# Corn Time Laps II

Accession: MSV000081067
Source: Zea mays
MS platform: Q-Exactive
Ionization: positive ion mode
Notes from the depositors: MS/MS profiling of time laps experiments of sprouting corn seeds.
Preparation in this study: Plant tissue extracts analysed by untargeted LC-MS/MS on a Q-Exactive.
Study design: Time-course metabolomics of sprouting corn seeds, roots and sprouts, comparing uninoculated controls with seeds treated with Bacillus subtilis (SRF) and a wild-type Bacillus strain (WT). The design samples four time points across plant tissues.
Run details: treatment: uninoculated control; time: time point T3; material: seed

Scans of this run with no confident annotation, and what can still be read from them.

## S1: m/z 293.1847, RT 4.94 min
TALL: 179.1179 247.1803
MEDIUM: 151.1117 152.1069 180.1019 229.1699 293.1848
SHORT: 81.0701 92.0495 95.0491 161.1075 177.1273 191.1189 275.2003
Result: Ion C16H25N2O3+, likely [M+H]+ of C16H24N2O3; structure open.
Assigned peaks: 151.1117: C10H15O+ (loss of C6H10N2O2) | 152.1069: C9H14NO+ (loss of C7H11NO2) | 179.1179: C10H15N2O+ (loss of C6H10O2) | 180.1019: C10H14NO2+ (loss of C6H11NO) | 229.1699: C15H21N2+ (loss of CH2O2 + H2O) | 247.1803: C15H23N2O+ (loss of CH2O2) | 293.1848: C16H25N2O3+ precursor

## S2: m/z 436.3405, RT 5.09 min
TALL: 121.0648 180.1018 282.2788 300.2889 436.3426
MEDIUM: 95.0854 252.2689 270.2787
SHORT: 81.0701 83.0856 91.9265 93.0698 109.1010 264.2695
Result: Tentative composition C26H46NO4+.
Assigned peaks: 81.0701: C6H9+ | 93.0698: C7H9+ | 95.0854: C7H11+ | 109.1010: C8H13+ | 121.0648: C8H9O+ | 180.1018: C10H14NO2+ | 252.2689: C17H34N+ (loss of C9H12O4) | 264.2695: C18H34N+ (loss of C8H12O4) | 270.2787: C17H36NO+ (loss of C9H10O3) | 282.2788: C18H36NO+ (loss of C8H10O3) | 300.2889: C18H38NO2+ (loss of C8H8O2) | 436.3426: C26H46NO4+ precursor

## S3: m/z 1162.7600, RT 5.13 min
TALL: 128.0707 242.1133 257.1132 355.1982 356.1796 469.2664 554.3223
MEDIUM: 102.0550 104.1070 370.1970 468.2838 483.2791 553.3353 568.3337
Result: Small ions: 128.0707 C6H10NO2+, 104.1070 C5H14NO+, 102.0550 C4H8NO2+. Commonly read as 104.1070 (choline), though other structures fit.
